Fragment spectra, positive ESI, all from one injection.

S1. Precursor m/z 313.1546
149.060 | 100 = C9H9O2+
187.028 | 10
311.259 | 8
114.054 | 8 = C5H8NO2+
120.080 | 7 = C8H10N+
185.988 | 7
292.019 | 7
173.049 | 6
294.213 | 6
289.016 | 6
249.896 | 6
264.065 | 6
284.150 | 5
220.047 | 5
288.906 | 5
218.030 | 5
252.009 | 5
277.218 | 5
266.152 | 4
Interpretation: Ion C18H21N2O3+, likely [M+H]+ of C18H20N2O3; structure open. RT 161 s.

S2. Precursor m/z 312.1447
294.133 | 100 = C15H20NO5+
149.063 | 23
295.136 | 19
145.074 | 17
248.130 | 16
120.082 | 9
312.144 | 8 = precursor
122.059 | 7 = C7H8NO+
295.107 | 7
127.060 | 7
105.034 | 6 = C7H5O+
253.887 | 6
310.135 | 6
248.105 | 6
177.222 | 6
185.102 | 6
230.130 | 6
287.773 | 6
117.057 | 6
175.094 | 6
265.099 | 6
286.915 | 6
144.085 | 5
187.056 | 5
266.128 | 5
97.099 | 5
239.934 | 5
155.083 | 5
189.127 | 5 = C13H17O+
287.001 | 5
145.050 | 4 = C6H9O4+
178.089 | 4
232.099 | 4
276.078 | 4
277.108 | 4
85.028 | 4 = C4H5O2+
Interpretation: Tentative composition C15H22NO6+. RT 53 s.

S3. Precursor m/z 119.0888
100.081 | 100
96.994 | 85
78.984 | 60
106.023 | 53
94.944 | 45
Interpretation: Tentative composition C6H15S+. RT 62 s.

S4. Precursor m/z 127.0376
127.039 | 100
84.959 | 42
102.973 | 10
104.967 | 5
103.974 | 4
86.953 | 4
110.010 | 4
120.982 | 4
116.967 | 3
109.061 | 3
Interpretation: Reads as inorganic or metal-containing ion. RT 38 s.

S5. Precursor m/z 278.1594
260.149 | 100 = C12H22NO5+
214.142 | 47
242.139 | 43 = C12H20NO4+
145.072 | 19
261.153 | 14
232.152 | 9
196.133 | 9 = C11H18NO2+
140.106 | 8 = C8H14NO+
278.159 | 8 = precursor
215.152 | 5
186.078 | 4
157.105 | 3
168.062 | 3
Interpretation: Ion C12H24NO6+, likely [M+H]+ of C12H23NO6; structure open. Likely class: Carboxylic acids and derivatives. A better scan would help confirm this. RT 32 s.

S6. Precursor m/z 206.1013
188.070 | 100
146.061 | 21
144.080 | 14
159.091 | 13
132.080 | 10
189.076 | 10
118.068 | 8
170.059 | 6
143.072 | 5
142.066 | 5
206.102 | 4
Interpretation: Fragments with one fitting formula: 132.080 C9H10N+. RT 57 s.

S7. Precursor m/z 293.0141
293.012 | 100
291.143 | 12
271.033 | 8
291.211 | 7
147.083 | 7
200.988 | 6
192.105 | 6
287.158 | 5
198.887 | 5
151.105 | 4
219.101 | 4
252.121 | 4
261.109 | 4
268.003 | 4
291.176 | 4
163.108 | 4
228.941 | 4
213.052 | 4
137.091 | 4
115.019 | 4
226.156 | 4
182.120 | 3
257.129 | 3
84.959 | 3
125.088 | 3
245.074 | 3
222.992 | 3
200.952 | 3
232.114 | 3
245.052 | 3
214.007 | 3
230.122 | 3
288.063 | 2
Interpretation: Tentative composition C9H10N4NaO2S2+. A better scan would help confirm this. RT 134 s.

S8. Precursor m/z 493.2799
493.281 | 100 = precursor
265.089 | 11 = C20H11N+•
251.073 | 4
155.118 | 4 = C8H15N2O+
266.092 | 3
476.263 | 3
100.079 | 3
229.203 | 2 = C11H25N4O+
253.083 | 2
223.073 | 2 = C13H9N3O+•
464.257 | 2
348.931 | 2
191.085 | 2 = C15H11+
343.707 | 1
166.075 | 1
194.110 | 1
450.215 | 1
112.111 | 1 = C7H14N+
423.149 | 1
150.989 | 1
230.075 | 1
421.211 | 1 = C25H29N2O4+
119.051 | 1
251.111 | 1
84.080 | 1 = C5H10N+
351.087 | 1
98.097 | 1 = C6H12N+
201.043 | 1
263.060 | 1
461.729 | 1
121.065 | 1 = C8H9O+
169.131 | 1
182.045 | 1 = C8H8NO4+
198.158 | 1
237.035 | 1
265.215 | 1
Interpretation: Ion C28H37N4O4+, likely [M+H]+ of C28H36N4O4; structure open. A better scan would help confirm this. RT 148 s.
Candidates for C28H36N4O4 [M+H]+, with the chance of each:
- O=C1C2c3cc(ccc3OC2c2ccc(O)cc2)C2CC(O)=NCCCN1CCCCNCCCN2 (34%)
- O=C1CC2NCCCNCCCCN(CCCN1)C(=O)C1c3c(cccc32)OC1c1ccc(O)cc1 (10%)
- O=C1CC2NCCCNCCCCN(CCCN1)C(=O)C=Cc1ccc(O)c(c1)Oc1ccc2cc1 (5%)
- none of these (51%)

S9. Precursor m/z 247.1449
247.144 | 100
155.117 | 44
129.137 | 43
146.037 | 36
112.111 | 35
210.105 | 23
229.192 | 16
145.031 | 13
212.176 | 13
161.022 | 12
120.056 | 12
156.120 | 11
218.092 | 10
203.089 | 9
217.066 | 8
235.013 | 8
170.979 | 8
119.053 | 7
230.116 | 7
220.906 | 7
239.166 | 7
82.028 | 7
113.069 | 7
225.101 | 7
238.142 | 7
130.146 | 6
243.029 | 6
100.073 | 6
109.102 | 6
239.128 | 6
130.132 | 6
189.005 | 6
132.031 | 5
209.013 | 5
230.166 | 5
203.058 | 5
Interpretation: Tentative composition C14H19N2O2+. A better scan would help confirm this. RT 150 s.

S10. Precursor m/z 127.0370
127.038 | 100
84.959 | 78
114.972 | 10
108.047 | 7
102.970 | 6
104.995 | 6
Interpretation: Reads as inorganic or metal-containing ion. RT 72 s.

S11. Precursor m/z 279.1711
120.082 | 100 = C8H10N+
279.170 | 23 = precursor
121.084 | 22
233.172 | 14
243.032 | 10
103.053 | 9 = C8H7+
132.077 | 8
166.092 | 8
267.939 | 7
104.052 | 7
219.149 | 7 = C13H19N2O+
242.085 | 7
254.959 | 7
267.060 | 7
191.085 | 7
256.946 | 6
273.271 | 6
149.024 | 6 = C8H5O3+
153.085 | 6
198.939 | 6
81.069 | 6 = C6H9+
219.001 | 6
274.138 | 5
84.959 | 5
221.031 | 5
221.232 | 5
261.100 | 5
242.037 | 4
Interpretation: Tentative composition C15H23N2O3+. Likely class: Carboxylic acids and derivatives. RT 151 s.

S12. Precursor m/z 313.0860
149.060 | 100 = C9H9O2+
225.072 | 18
166.033 | 16 = C8H8NOS+
208.043 | 14 = C10H10NO2S+
271.076 | 13
313.085 | 9 = precursor
105.036 | 9
268.064 | 8 = C12H14NO4S+
253.067 | 7
165.984 | 7
192.035 | 7
236.271 | 7
237.997 | 7
285.936 | 6
83.085 | 6 = C6H11+
207.094 | 6
237.841 | 6
239.155 | 6
257.163 | 6
230.004 | 6
275.946 | 6
163.113 | 5
295.174 | 5
175.006 | 5 = C6H7O4S+
182.027 | 5 = C8H8NO2S+
233.032 | 5
289.920 | 5
303.176 | 5
117.995 | 5 = C3H4NO2S+
122.104 | 5
168.020 | 5
266.909 | 4
Interpretation: [M+H]+ of C13H16N2O5S; best candidate, uncertain: Acetaminophen mercapturate, CC(=O)Nc1ccc(O)c(SCC(NC(C)=O)C(=O)O)c1. Likely class: Carboxylic acids and derivatives. A better scan would help confirm this. RT 98 s.
Candidates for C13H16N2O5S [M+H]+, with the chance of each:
- Acetaminophen mercapturate, CC(=O)Nc1ccc(O)c(SCC(NC(C)=O)C(=O)O)c1 (69%)
- none of these (31%)

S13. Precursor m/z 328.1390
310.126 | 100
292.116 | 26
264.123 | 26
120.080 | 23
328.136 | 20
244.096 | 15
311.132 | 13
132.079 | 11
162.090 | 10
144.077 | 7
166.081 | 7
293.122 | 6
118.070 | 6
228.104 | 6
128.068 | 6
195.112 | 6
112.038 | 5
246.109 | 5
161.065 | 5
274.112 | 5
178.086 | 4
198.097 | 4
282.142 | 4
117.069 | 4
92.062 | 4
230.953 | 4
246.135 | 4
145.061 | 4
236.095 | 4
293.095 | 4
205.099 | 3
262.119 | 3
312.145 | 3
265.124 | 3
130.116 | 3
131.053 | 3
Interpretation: Composition C15H22NO7+; not identified further. RT 34 s.

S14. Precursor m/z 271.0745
140.016 | 100 = C6H6NOS+
182.027 | 69 = C8H8NO2S+
208.044 | 43
271.075 | 32 = precursor
254.049 | 18 = C11H12NO4S+
225.069 | 17 = C10H13N2O2S+
141.020 | 17
166.031 | 16
183.029 | 9
184.026 | 7
229.061 | 4
167.029 | 3
141.090 | 3
Interpretation: Tentative composition C11H15N2O4S+. A better scan would help confirm this. RT 32 s.
Candidates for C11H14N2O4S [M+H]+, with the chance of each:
- 3-(Cystein-S-yl)paracetamol, CC(=O)Nc1ccc(O)c(SCC(N)C(=O)O)c1 (11%)
- none of these (89%)

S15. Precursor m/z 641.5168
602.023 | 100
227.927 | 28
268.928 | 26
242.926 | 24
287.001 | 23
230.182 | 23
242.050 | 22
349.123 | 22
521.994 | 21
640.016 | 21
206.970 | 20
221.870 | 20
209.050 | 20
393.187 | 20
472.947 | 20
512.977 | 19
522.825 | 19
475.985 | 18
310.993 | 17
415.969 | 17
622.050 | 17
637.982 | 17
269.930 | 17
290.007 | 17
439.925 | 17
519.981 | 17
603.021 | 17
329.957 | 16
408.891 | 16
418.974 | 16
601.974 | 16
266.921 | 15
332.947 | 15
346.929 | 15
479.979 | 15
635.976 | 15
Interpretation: Reads as inorganic or metal-containing ion. RT 75 s.

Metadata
Source: Homo sapiens
Acquired on: impact
Preparation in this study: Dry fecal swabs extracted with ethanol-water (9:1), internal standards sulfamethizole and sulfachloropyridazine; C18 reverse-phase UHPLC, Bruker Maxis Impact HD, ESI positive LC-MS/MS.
Extract: ethanol-water (9:1)
Method: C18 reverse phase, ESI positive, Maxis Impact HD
Material: feces
Clinical group: healthy
Time: day 6
Title: Malawi Legume Study
